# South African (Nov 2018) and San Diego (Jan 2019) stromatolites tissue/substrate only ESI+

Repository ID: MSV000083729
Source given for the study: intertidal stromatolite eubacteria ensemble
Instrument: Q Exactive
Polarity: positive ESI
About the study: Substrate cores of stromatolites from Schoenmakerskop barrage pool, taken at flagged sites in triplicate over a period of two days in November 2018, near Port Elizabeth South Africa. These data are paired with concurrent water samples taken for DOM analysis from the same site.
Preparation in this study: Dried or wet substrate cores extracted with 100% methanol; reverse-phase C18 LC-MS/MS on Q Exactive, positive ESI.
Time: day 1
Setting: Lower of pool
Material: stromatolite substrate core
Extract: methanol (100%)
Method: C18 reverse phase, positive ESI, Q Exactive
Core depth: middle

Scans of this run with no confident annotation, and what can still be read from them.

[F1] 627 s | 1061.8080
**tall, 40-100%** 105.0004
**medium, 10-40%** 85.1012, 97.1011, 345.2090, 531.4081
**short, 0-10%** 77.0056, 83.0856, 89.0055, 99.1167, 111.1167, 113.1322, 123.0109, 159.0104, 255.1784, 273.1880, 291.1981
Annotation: Ion formula probably C60H117O10S2+. Estimated probability 0.58.
Candidates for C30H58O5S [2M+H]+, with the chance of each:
  Didodecyl 3,3'-sulphinylbispropionate, CCCCCCCCCCCCOC(=O)CC[S+]([O-])CCC(=O)OCCCCCCCCCCCC (0.30)
  not listed (0.70)
Peaks:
  273.1880 = C15H29O2S+
  123.0109 = C3H7O3S+
  111.1167 = C8H15+
  105.0004 = C3H5O2S+
  97.1011 = C7H13+
  85.1012 = C6H13+
  77.0056 = C2H5OS+

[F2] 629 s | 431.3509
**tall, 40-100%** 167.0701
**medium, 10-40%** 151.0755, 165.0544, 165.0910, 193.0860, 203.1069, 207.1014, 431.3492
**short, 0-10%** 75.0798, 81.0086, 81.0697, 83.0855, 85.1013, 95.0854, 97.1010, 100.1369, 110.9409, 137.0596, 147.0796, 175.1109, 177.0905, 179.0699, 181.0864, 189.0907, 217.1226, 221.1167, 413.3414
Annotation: Likely formula C28H46O3 ([M+H]+, ion C28H47O3+). Estimated probability 0.74.
Candidates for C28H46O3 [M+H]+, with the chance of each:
  CC(=CCC1=C(O)C(C)=C(C)C(=O)C1=O)CCCC(C)CCCC(C)CCCC(C)C (0.25)
  CC1=C(C)C2=C(CCC(C)(CCCC(C)CCCC(C)CCCC(C)C)O2)C(=O)C1=O (0.19)
  2-hexadecyl-2,7,8-trimethyl-3,4-dihydrochromene-5,6-dione, CCCCCCCCCCCCCCCCC1(C)CCC2=C(O1)C(C)=C(C)C(=O)C2=O (0.03)
  not listed (0.53)
Peaks:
  431.3492 = precursor
  413.3414 = C28H45O2+ loss of H2O
  221.1167 = C13H17O3+
  217.1226 = C14H17O2+
  207.1014 = C12H15O3+
  203.1069 = C13H15O2+
  193.0860 = C11H13O3+
  189.0907 = C12H13O2+
  181.0864 = C10H13O3+
  179.0699 = C10H11O3+
  177.0905 = C11H13O2+
  175.1109 = C12H15O+
  167.0701 = C9H11O3+
  165.0910 = C10H13O2+
  165.0544 = C9H9O3+
  151.0755 = C9H11O2+
  147.0796 = C10H11O+
  137.0596 = C8H9O2+
  97.1010 = C7H13+
  95.0854 = C7H11+
  85.1013 = C6H13+
  83.0855 = C6H11+
  81.0697 = C6H9+

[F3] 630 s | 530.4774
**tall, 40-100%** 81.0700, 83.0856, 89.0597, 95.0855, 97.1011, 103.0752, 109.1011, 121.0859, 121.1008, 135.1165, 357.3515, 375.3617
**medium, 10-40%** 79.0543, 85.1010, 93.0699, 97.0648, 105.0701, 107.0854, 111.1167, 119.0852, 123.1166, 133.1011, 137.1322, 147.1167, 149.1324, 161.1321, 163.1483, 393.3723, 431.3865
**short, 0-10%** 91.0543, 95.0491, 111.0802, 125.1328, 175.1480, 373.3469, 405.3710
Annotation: Likely formula C31H60O5 ([M+NH4]+, ion C31H64NO5+). Estimated probability 0.76.
Peaks:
  431.3865 = C29H51O2+ loss of C2H13NO3
  175.1480 = C13H19+
  163.1483 = C12H19+
  161.1321 = C12H17+
  149.1324 = C11H17+
  147.1167 = C11H15+
  137.1322 = C10H17+
  135.1165 = C10H15+
  133.1011 = C10H13+
  125.1328 = C9H17+
  123.1166 = C9H15+
  121.1008 = C9H13+
  121.0859 = C5H13O3+
  119.0852 = C9H11+
  111.1167 = C8H15+
  111.0802 = C7H11O+
  109.1011 = C8H13+
  107.0854 = C8H11+
  105.0701 = C8H9+
  103.0752 = C5H11O2+
  97.1011 = C7H13+
  97.0648 = C6H9O+
  95.0855 = C7H11+
  95.0491 = C6H7O+
  93.0699 = C7H9+
  91.0543 = C7H7+
  85.1010 = C6H13+
  83.0856 = C6H11+
  81.0700 = C6H9+
  79.0543 = C6H7+

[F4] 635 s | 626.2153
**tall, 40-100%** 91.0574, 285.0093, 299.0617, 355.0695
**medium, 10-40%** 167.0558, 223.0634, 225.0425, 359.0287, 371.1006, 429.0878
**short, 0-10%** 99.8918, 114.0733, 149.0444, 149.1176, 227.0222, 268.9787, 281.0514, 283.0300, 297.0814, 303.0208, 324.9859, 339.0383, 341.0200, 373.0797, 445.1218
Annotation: Reads as siloxane background ion. Estimated probability 0.95.

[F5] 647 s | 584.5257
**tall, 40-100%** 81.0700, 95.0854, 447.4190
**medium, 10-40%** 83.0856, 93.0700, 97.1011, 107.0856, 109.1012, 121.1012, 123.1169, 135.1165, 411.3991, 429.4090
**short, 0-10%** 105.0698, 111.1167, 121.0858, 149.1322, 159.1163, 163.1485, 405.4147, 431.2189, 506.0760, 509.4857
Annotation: Likely formula C35H66O5 ([M+NH4]+, ion C35H70NO5+). A better scan would help confirm this. Estimated probability 0.72.
Peaks:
  163.1485 = C12H19+
  159.1163 = C12H15+
  149.1322 = C11H17+
  135.1165 = C10H15+
  123.1169 = C9H15+
  121.1012 = C9H13+
  121.0858 = C5H13O3+
  111.1167 = C8H15+
  109.1012 = C8H13+
  107.0856 = C8H11+
  105.0698 = C8H9+
  97.1011 = C7H13+
  95.0854 = C7H11+
  93.0700 = C7H9+
  83.0856 = C6H11+
  81.0700 = C6H9+

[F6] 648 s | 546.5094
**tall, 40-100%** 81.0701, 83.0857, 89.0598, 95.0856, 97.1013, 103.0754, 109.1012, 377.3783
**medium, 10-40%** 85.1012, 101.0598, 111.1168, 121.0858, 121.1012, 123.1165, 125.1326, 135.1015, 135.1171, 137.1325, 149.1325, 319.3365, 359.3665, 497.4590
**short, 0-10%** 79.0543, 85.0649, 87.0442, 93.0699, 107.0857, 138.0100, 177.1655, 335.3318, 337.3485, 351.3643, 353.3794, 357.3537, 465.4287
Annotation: Ranked ion formulas (unconfirmed): C32H68NO5+ (score 0.66, explains 91%). Top candidate: [M+NH4]+ of C32H64O5. Under C32H68NO5+: fragment formulas: 497.4590 C31H61O4+, 465.4287 C30H57O3+, 353.3794 C24H49O+, 177.1655 C13H21+, 149.1325 C11H17+, 137.1325 C10H17+, 135.1171 C10H15+, 135.1015 C6H15O3+, 125.1326 C9H17+, 123.1165 C9H15+, 121.1012 C9H13+, 121.0858 C5H13O3+, 111.1168 C8H15+, 109.1012 C8H13+, 107.0857 C8H11+, 103.0754 C5H11O2+, 101.0598 C5H9O2+, 97.1013 C7H13+, 95.0856 C7H11+, 93.0699 C7H9+, 87.0442 C4H7O2+, 85.1012 C6H13+, 85.0649 C5H9O+, 83.0857 C6H11+, 81.0701 C6H9+, 79.0543 C6H7+.

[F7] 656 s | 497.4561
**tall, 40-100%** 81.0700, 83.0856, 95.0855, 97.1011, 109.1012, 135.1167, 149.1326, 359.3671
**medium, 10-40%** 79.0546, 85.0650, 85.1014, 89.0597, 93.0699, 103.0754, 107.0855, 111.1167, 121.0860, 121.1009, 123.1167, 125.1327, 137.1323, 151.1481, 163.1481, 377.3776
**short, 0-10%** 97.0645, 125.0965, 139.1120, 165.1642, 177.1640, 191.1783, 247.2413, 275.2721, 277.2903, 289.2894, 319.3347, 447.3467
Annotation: Ion formula probably C31H61O4+. Estimated probability 0.67.
Peaks:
  377.3776 = C26H49O+
  319.3347 = C23H43+
  277.2903 = C20H37+
  247.2413 = C18H31+
  191.1783 = C14H23+
  177.1640 = C13H21+
  165.1642 = C12H21+
  163.1481 = C12H19+
  151.1481 = C11H19+
  149.1326 = C11H17+
  139.1120 = C9H15O+
  137.1323 = C10H17+
  135.1167 = C10H15+
  125.1327 = C9H17+
  125.0965 = C8H13O+
  123.1167 = C9H15+
  121.1009 = C9H13+
  121.0860 = C5H13O3+
  111.1167 = C8H15+
  109.1012 = C8H13+
  107.0855 = C8H11+
  103.0754 = C5H11O2+
  97.1011 = C7H13+
  97.0645 = C6H9O+
  95.0855 = C7H11+
  93.0699 = C7H9+
  85.1014 = C6H13+
  85.0650 = C5H9O+
  83.0856 = C6H11+
  81.0700 = C6H9+
  79.0546 = C6H7+

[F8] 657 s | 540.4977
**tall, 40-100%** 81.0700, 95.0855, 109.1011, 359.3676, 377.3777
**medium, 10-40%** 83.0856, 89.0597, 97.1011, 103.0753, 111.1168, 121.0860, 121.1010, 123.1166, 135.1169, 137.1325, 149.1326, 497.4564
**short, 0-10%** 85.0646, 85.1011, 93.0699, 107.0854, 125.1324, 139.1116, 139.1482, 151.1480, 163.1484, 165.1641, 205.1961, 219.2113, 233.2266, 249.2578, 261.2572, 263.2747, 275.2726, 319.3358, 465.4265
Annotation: Ranked ion formulas (unconfirmed): C33H66NO4+ (score 0.58, explains 93%). Under C33H66NO4+: peaks explained: 497.4564 C31H61O4+, 465.4265 C30H57O3+, 377.3777 C26H49O+, 319.3358 C23H43+, 275.2726 C20H35+, 263.2747 C19H35+, 261.2572 C19H33+, 249.2578 C18H33+, 233.2266 C17H29+, 219.2113 C16H27+, 205.1961 C15H25+, 165.1641 C12H21+, 163.1484 C12H19+, 151.1480 C11H19+, 149.1326 C11H17+, 139.1482 C10H19+, 139.1116 C9H15O+, 137.1325 C10H17+, 135.1169 C10H15+, 125.1324 C9H17+, 123.1166 C9H15+, 121.1010 C9H13+, 121.0860 C5H13O3+, 111.1168 C8H15+, 109.1011 C8H13+, 107.0854 C8H11+, 103.0753 C5H11O2+, 97.1011 C7H13+, 95.0855 C7H11+, 93.0699 C7H9+, 85.1011 C6H13+, 85.0646 C5H9O+, 83.0856 C6H11+, 81.0700 C6H9+.

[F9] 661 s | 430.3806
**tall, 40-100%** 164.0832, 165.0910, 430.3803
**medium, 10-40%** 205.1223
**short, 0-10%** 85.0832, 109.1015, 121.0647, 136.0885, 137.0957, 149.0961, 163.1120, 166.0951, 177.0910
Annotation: Ranked ion formulas (unconfirmed): C27H48N3O+ (score 0.48, explains 91%). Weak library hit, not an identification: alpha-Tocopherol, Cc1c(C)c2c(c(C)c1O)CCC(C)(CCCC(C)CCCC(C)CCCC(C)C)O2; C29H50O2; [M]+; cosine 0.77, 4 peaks.

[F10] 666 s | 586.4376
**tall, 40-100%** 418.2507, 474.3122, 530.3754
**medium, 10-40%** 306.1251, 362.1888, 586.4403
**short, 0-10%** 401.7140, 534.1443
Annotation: Likely formula C36H60NO3P ([M+H]+, ion C36H61NO3P+). Likely class: Benzene and substituted derivatives. Estimated probability 0.81.
Candidates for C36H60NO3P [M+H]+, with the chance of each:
  CCCCN(CCCC)P(=O)(Oc1ccc(C(C)(C)C)cc1C(C)(C)C)Oc1ccc(C(C)(C)C)cc1C(C)(C)C (in silico) (0.11)
  CC(C)(C)c1cc(C(C)(C)C)c(OP(N)(=O)Oc2c(C(C)(C)C)cc(C(C)(C)C)cc2C(C)(C)C)c(C(C)(C)C)c1 (in silico) (0.03)
  not listed (0.86)
Peaks:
  586.4403 = precursor
  530.3754 = C32H53NO3P+ loss of C4H8
  474.3122 = C28H45NO3P+
  418.2507 = C24H37NO3P+
  362.1888 = C20H29NO3P+

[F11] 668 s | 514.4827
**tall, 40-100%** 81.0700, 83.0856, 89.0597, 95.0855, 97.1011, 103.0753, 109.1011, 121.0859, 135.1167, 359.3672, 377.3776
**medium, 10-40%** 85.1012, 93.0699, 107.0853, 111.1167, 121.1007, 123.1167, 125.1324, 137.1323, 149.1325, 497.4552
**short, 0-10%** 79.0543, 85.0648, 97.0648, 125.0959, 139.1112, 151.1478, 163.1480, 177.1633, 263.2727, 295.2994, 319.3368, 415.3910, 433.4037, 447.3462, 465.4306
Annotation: Ion formula probably C31H64NO4+. Estimated probability 0.81.
Peaks:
  497.4552 = C31H61O4+ loss of NH3
  465.4306 = C30H57O3+ loss of CH7NO
  433.4037 = C29H53O2+ loss of C2H11NO2
  295.2994 = C20H39O+
  163.1480 = C12H19+
  151.1478 = C11H19+
  149.1325 = C11H17+
  139.1112 = C9H15O+
  137.1323 = C10H17+
  135.1167 = C10H15+
  125.1324 = C9H17+
  125.0959 = C8H13O+
  123.1167 = C9H15+
  121.1007 = C9H13+
  121.0859 = C5H13O3+
  111.1167 = C8H15+
  109.1011 = C8H13+
  107.0853 = C8H11+
  103.0753 = C5H11O2+
  97.1011 = C7H13+
  97.0648 = C6H9O+
  95.0855 = C7H11+
  93.0699 = C7H9+
  85.1012 = C6H13+
  85.0648 = C5H9O+
  83.0856 = C6H11+
  81.0700 = C6H9+
  79.0543 = C6H7+

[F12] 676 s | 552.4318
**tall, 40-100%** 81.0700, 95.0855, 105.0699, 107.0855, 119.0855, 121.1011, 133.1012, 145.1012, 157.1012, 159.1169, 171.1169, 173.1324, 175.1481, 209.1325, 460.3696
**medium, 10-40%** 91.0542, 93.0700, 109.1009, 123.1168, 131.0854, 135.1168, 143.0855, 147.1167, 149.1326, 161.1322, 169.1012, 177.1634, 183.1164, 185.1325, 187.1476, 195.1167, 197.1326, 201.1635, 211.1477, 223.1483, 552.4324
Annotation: Low-mass fragments fit 159.1169 C12H15+, 157.1012 C12H13+, 149.1326 C11H17+, 145.1012 C11H13+, 133.1012 C10H13+, 123.1168 C9H15+, 119.0855 C9H11+, 105.0699 C8H9+, 95.0855 C7H11+, 93.0700 C7H9+, 91.0542 C7H7+, 81.0700 C6H9+.

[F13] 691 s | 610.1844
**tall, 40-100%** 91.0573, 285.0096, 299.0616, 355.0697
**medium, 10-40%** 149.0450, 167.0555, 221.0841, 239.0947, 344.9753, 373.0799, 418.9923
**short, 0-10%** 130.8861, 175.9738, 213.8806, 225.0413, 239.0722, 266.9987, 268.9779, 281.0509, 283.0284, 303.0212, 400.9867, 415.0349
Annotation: Reads as siloxane background ion. Estimated probability 0.95.

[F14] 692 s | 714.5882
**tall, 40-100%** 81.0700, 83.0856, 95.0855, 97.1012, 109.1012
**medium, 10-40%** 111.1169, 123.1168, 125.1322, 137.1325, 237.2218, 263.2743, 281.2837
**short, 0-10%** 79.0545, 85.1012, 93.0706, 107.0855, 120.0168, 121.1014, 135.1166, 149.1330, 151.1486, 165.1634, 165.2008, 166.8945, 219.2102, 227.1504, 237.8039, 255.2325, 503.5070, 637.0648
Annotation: Tentatively 2,3-diacetyloxypropyl 12-hexadecanoyloxyoctadecanoate, CCCCCCCCCCCCCCCC(=O)OC(CCCCCC)CCCCCCCCCCC(=O)OCC(COC(C)=O)OC(C)=O or a related isomer (C41H76O8, [M+NH4]+). Estimated probability 0.51.
Peaks:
  281.2837 = C19H37O+
  263.2743 = C19H35+
  255.2325 = C16H31O2+
  237.2218 = C16H29O+
  219.2102 = C16H27+
  165.1634 = C12H21+
  151.1486 = C11H19+
  149.1330 = C11H17+
  137.1325 = C10H17+
  135.1166 = C10H15+
  125.1322 = C9H17+
  123.1168 = C9H15+
  121.1014 = C9H13+
  111.1169 = C8H15+
  109.1012 = C8H13+
  107.0855 = C8H11+
  97.1012 = C7H13+
  95.0855 = C7H11+
  93.0706 = C7H9+
  85.1012 = C6H13+
  83.0856 = C6H11+
  81.0700 = C6H9+
  79.0545 = C6H7+

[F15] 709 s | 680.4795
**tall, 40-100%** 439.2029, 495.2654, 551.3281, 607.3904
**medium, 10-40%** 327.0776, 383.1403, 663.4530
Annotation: Likely Tris(2,4-di-tert-butylphenyl)phosphate, CC(C)(C)c1ccc(OP(=O)(Oc2ccc(C(C)(C)C)cc2C(C)(C)C)Oc2ccc(C(C)(C)C)cc2C(C)(C)C)c(C(C)(C)C)c1 (C42H63O4P, [M+NH4]+). Estimated probability 0.84.
Candidates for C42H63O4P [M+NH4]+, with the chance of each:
  Tris(2,4-di-tert-butylphenyl)phosphate, CC(C)(C)c1ccc(OP(=O)(Oc2ccc(C(C)(C)C)cc2C(C)(C)C)Oc2ccc(C(C)(C)C)cc2C(C)(C)C)c(C(C)(C)C)c1 (0.84)
  not listed (0.16)
Peaks:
  663.4530 = C42H64O4P+ loss of NH3
  607.3904 = C38H56O4P+ loss of C4H11N
  551.3281 = C34H48O4P+
  495.2654 = C30H40O4P+
  439.2029 = C26H32O4P+
  383.1403 = C22H24O4P+

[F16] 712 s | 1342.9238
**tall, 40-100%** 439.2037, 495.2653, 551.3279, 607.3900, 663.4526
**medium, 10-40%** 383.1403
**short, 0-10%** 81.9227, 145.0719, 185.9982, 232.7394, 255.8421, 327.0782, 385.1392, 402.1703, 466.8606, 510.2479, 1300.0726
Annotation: Composition C84H130NO8P2+; not identified further. This ion alone may not settle the call. Much of the strong signal is not assigned to this ion.
